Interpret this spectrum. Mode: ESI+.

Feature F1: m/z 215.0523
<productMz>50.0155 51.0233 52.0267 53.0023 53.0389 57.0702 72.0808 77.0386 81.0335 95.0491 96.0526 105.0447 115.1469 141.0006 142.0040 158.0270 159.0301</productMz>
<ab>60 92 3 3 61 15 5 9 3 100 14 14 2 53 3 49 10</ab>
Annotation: Tentative formulas, best first: C13H11OS+ (score 0.81, explains 59%); C7H12NaO6+ (score 0.18, explains 59%). The first would be C13H10OS as [M+H]+. If C13H11OS+: fragments: 95.0491 C6H7O+, 77.0386 C6H5+, 53.0389 C4H5+, 51.0233 C4H3+. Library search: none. Retention time: 168 s.

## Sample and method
Organism or sample type: Homo sapiens
Instrument: Q Exactive
Clinical group: first episode psychosis
Material: plasma
Study: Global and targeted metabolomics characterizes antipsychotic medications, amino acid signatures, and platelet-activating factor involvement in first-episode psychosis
